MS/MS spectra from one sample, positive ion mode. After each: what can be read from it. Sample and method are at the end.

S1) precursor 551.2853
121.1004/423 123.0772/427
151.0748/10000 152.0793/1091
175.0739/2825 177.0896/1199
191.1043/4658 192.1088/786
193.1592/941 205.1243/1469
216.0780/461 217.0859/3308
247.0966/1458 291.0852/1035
Ion formula probably C29H43O10+. This ion alone may not settle the call. Confidence 0.76. Retention 5.8 min.
Fragment ions: 291.0852 C15H15O6+; 247.0966 C14H15O4+; 217.0859 C13H13O3+; 193.1592 C13H21O+; 151.0748 C9H11O2+; 121.1004 C9H13+

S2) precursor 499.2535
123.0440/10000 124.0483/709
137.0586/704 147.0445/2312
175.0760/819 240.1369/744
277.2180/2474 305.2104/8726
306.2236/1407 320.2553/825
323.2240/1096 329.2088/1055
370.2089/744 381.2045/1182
Ion formula probably C25H39O10+. This ion alone may not settle the call. Confidence 0.54. Retention 5.4 min.
Fragment ions: 381.2045 C24H29O4+; 305.2104 C19H29O3+; 175.0760 C11H11O2+; 147.0445 C9H7O2+; 137.0586 C8H9O2+; 123.0440 C7H7O2+

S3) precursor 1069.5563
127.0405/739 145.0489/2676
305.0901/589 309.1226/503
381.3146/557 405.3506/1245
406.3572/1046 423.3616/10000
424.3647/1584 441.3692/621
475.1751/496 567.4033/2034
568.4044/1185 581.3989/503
[M+H]+ of C54H84O21; a weak lead is Soyasaponin bg, CC1=C(O)C(=O)CC(OC2CC(C)(C)CC3C4=CCC5C6(C)CCC(OC7OC(C(=O)O)C(O)C(O)C7OC7OC(CO)C(O)C(O)C7OC7OC(C)C(O)C(O)C7O)C(C)(CO)C6CCC5(C)C4(C)CCC23C)O1 or something close to it. Confidence 0.68. Retention 5.7 min.
Fragment ions: 475.1751 C28H27O7+; 423.3616 C30H47O+; 405.3506 C30H45+; 381.3146 C27H41O+; 145.0489 C6H9O4+
Chance of each structure for C54H84O21 [M+H]+: Soyasaponin bg, CC1=C(O)C(=O)CC(OC2CC(C)(C)CC3C4=CCC5C6(C)CCC(OC7OC(C(=O)O)C(O)C(O)C7OC7OC(CO)C(O)C(O)C7OC7OC(C)C(O)C(O)C7O)C(C)(CO)C6CCC5(C)C4(C)CCC23C)O1 (0.68); other (0.32)

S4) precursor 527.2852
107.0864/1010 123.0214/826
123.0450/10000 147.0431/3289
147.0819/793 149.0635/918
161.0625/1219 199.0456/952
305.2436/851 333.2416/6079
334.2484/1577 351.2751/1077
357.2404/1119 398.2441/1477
Ion formula probably C27H43O10+. A better scan would help confirm this. Retention 5.9 min.

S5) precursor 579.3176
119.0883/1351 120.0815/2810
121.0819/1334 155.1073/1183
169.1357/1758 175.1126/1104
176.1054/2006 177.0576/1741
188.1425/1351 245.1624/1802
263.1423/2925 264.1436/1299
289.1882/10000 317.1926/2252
Ion C32H43N4O6+, likely [M+H]+ of C32H42N4O6; structure open. A better scan would help confirm this. Confidence 0.77. Retention 5.3 min.
Fragment ions: 263.1423 C19H19O+; 188.1425 C13H18N+; 177.0576 C13H7N+•; 176.1054 C9H12N4+•; 155.1073 C9H15O2+; 120.0815 C8H10N+

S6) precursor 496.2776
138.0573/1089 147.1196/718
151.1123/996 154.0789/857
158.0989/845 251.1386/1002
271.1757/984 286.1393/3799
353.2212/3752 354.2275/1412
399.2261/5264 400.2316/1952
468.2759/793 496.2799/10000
Ion formula probably C26H39N3NaO5+. This ion alone may not settle the call. Confidence 0.75. Retention 5.3 min.
Fragment ions: 496.2799 precursor; 354.2275 C19H32NO5+; 353.2212 C22H29N2O2+; 286.1393 C12H20N3O5+; 251.1386 C13H19N2O3+; 151.1123 C10H15O+

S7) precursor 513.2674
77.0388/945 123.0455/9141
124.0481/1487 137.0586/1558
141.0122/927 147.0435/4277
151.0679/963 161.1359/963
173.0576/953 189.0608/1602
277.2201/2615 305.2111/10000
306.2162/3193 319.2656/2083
By mass alone: 77.0388 C6H5+. Retention 6.0 min.

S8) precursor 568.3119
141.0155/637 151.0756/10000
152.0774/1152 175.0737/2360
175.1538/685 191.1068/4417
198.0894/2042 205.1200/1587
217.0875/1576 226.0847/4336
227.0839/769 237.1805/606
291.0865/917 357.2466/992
Ion C29H46NO10+, likely [M+NH4]+ of C29H42O10; structure open. A better scan would help confirm this. Confidence 0.91. Retention 5.8 min.
Fragment ions: 291.0865 C15H15O6+; 217.0875 C16H11N+•; 198.0894 C10H14O4+•; 191.1068 C12H15O2+; 151.0756 C9H11O2+

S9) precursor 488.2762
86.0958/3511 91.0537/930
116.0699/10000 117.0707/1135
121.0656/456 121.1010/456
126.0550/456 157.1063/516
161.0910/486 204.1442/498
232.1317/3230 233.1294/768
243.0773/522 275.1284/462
Ion formula probably C26H38N3O6+. A better scan would help confirm this. Confidence 0.76. Retention 5.7 min.
Fragment ions: 275.1284 C16H19O4+; 161.0910 C6H13N2O3+; 126.0550 C6H8NO2+; 121.1010 C9H13+; 121.0656 C8H9O+; 116.0699 C5H10NO2+; 91.0537 C7H7+; 86.0958 C5H12N+

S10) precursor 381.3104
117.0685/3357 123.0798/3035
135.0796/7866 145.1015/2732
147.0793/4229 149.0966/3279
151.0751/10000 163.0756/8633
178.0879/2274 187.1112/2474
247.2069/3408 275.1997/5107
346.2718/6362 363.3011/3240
Ion formula probably C22H41N2O3+. Confidence 0.55. Retention 5.6 min.
Fragment ions: 363.3011 C22H39N2O2+ (H2O lost); 187.1112 C13H15O+; 163.0756 C10H11O2+; 151.0751 C9H11O2+; 149.0966 C10H13O+; 145.1015 C11H13+; 135.0796 C9H11O+; 123.0798 C8H11O+

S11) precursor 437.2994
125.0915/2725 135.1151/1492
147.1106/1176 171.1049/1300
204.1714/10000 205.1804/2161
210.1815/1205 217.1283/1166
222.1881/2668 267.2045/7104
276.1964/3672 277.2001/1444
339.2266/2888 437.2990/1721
Ion formula probably C24H41N2O5+. A better scan would help confirm this. Confidence 0.87. Retention 5.6 min.
Fragment ions: 437.2990 precursor; 339.2266 C18H31N2O4+ (C6H10O lost); 276.1964 C17H26NO2+; 205.1804 C11H25O3+; 171.1049 C12H13N+•

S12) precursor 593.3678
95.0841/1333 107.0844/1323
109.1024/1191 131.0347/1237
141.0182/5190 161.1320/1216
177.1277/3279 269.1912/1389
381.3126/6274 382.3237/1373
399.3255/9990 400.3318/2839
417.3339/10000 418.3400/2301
The ion is C33H53O9+. A better scan would help confirm this. Retention 5.8 min.

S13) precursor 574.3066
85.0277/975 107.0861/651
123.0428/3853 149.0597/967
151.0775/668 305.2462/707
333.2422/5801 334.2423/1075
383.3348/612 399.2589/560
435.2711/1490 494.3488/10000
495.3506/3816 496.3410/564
Ion C28H48NO9S+, likely [M+H]+ of C28H47NO9S; structure open. Confidence 0.88. Retention 5.7 min.
Fragment ions: 494.3488 C28H48NO6+ (SO3 lost); 399.2589 C18H39O9+; 333.2422 C21H33O3+; 305.2462 C20H33O2+; 149.0597 C9H9O2+; 107.0861 C8H11+; 85.0277 C4H5O2+
Chance of each structure for C28H47NO9S [M+H]+: C[N+](C)(C)CC(CC(=O)[O-])OC(=O)CCCCCCCCCCCCCCc1cc(O)cc(OS(=O)(=O)O)c1 (in silico) (0.21); other (0.79)

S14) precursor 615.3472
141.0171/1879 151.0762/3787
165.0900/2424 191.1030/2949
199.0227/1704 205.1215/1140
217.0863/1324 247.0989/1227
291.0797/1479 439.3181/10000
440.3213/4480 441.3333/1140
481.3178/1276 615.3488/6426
Ion formula probably C33H52NaO9+. A better scan would help confirm this. Confidence 0.69. Retention 5.8 min.
Fragment ions: 615.3488 precursor; 441.3333 C27H46NaO3+; 439.3181 C27H44NaO3+; 217.0863 C13H13O3+; 205.1215 C13H17O2+; 199.0227 C8H7O6+; 165.0900 C10H13O2+; 151.0762 C9H11O2+

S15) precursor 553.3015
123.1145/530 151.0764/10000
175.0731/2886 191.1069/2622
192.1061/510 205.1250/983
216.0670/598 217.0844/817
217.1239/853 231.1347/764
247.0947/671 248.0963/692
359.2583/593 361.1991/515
Ion formula probably C29H45O10+. This ion alone may not settle the call. Retention 6.0 min.

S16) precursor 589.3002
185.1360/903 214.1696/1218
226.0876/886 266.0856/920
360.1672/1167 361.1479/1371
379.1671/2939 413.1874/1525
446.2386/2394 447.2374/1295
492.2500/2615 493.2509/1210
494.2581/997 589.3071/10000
Unknown. Retention 5.8 min.

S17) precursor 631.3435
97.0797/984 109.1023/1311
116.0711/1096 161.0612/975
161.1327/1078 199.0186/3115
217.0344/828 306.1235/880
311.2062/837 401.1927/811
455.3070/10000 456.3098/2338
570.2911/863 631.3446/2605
Ion formula probably C33H52NaO10+. A better scan would help confirm this. Some main peaks are unassigned, so the spectrum may be mixed. Retention 5.5 min.

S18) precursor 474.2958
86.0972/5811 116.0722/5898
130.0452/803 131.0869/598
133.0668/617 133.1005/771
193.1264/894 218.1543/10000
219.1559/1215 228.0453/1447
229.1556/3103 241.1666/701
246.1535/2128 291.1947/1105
Ion formula probably C26H40N3O5+. Confidence 0.55. Retention 5.3 min.
Fragment ions: 291.1947 C18H27O3+; 218.1543 C14H20NO+; 133.1005 C10H13+; 86.0972 C5H12N+

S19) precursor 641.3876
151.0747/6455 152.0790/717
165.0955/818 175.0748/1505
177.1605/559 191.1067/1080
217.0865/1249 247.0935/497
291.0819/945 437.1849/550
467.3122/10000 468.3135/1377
Ion formula probably C34H57O11+. A better scan would help confirm this. Some main peaks are unassigned, so the spectrum may be mixed. Retention 6.0 min.

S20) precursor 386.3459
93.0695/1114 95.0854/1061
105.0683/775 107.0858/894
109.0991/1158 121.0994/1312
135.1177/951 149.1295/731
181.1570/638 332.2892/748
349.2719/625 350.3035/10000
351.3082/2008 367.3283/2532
By mass alone: 107.0858 C8H11+, 95.0854 C7H11+, 93.0695 C7H9+. Retention 5.7 min.

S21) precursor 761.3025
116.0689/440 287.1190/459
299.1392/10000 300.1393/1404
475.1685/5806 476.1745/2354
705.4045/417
[M+H]+ of C39H44N4O12; a weak lead is Bilirubin glucuronide, C=CC1=C(C)C(=Cc2[nH]c(Cc3[nH]c(C=C4NC(=O)C(C)=C4C=C)c(C)c3CCC(=O)O)c(CCC(=O)OC3OC(C(=O)O)C(O)C(O)C3O)c2C)NC1=O or something close to it. Class: Tetrapyrroles and derivatives. Confidence 0.52. Retention 5.7 min.
Fragment ions: 475.1685 C20H29NO12+•; 300.1393 C9H22N3O8+; 299.1392 C17H19N2O3+; 287.1190 C7H19N4O8+
Chance of each structure for C39H44N4O12 [M+H]+: Bilirubin glucuronide, C=CC1=C(C)C(=Cc2[nH]c(Cc3[nH]c(C=C4NC(=O)C(C)=C4C=C)c(C)c3CCC(=O)O)c(CCC(=O)OC3OC(C(=O)O)C(O)C(O)C3O)c2C)NC1=O (0.23); mono(glucosyluronic acid)bilirubin, C=CC1=C(C)C(=Cc2[nH]c(Cc3[nH]c(C=C4NC(=O)C(C)=C4C=C)c(C)c3CCC(=O)OC3OC(C(=O)O)C(O)C(O)C3O)c(CCC(=O)O)c2C)NC1=O (0.21); C=CC1=C(C)C(=Cc2[nH]c(Cc3[nH]c(C=C4NC(=O)C(C)=C4C=C)c(C)c3CCC(=O)O)c(CCC(=O)OC3C(O)C(O)OC(C(=O)O)C3O)c2C)NC1=O (0.03); C=CC1=C(C)C(=Cc2[nH]c(Cc3[nH]c(C=C4NC(=O)C(C)=C4C=C)c(C)c3CCC(=O)O)c(CCC(=O)OC3C(O)OC(C(=O)O)C(O)C3O)c2C)NC1=O (0.03); other (0.50)

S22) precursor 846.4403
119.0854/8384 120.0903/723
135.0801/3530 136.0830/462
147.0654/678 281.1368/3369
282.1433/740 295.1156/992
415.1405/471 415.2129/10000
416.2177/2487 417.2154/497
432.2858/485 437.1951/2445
Ion formula probably C48H64NO12+. This ion alone may not settle the call. Confidence 0.76. Retention 6.0 min.
Fragment ions: 437.1951 C26H29O6+; 415.2129 C27H29NO3+•; 147.0654 C6H11O4+; 135.0801 C9H11O+; 119.0854 C9H11+

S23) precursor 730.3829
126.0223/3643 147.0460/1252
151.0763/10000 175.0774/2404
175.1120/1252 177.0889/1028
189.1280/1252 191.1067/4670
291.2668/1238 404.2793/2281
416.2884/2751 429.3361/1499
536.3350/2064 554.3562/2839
Ion formula probably C36H60NO12S+. A better scan would help confirm this. Retention 5.9 min.

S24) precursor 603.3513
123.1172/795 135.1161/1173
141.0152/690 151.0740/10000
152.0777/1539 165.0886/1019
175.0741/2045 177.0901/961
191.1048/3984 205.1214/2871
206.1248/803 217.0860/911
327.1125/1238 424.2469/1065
Ion formula probably C34H51O9+. A better scan would help confirm this. Retention 6.0 min.

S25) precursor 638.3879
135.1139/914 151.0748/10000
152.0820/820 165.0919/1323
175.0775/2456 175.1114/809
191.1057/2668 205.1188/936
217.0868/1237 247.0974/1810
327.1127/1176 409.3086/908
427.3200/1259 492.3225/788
Ion formula probably C34H56NO10+. A better scan would help confirm this. Confidence 0.79. Retention 6.0 min.
Fragment ions: 427.3200 C28H43O3+; 409.3086 C28H41O2+; 191.1057 C12H15O2+; 175.1114 C12H15O+; 151.0748 C9H11O2+

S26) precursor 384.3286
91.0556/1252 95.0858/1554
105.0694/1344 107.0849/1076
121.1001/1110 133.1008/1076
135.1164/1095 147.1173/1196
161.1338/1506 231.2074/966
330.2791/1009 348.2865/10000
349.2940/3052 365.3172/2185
By mass alone: 147.1173 C11H15+, 135.1164 C10H15+, 133.1008 C10H13+, 107.0849 C8H11+, 105.0694 C8H9+, 95.0858 C7H11+. Retention 5.3 min.

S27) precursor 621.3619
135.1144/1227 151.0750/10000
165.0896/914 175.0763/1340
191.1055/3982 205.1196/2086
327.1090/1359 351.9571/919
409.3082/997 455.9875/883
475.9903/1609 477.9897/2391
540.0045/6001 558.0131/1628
The ion is C34H53O10+. A better scan would help confirm this. Retention 6.0 min.

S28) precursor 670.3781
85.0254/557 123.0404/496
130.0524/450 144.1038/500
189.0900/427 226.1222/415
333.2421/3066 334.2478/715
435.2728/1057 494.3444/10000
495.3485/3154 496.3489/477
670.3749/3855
Ion formula probably C34H56NO12+. Confidence 0.90. Retention 5.4 min.
Fragment ions: 670.3749 precursor; 435.2728 C25H39O6+; 333.2421 C21H33O3+; 226.1222 C15H16NO+; 189.0900 C12H13O2+

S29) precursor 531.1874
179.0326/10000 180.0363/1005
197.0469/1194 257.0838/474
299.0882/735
The ion is C27H31O11+. A better scan would help confirm this. Retention 5.4 min.

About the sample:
Sample origin: Mus musculus
Instrument: maXis
Preparation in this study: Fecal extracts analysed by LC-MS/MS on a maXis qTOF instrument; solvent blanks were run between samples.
Material: feces
Method: maXis qTOF, LC-MS/MS
Treatment: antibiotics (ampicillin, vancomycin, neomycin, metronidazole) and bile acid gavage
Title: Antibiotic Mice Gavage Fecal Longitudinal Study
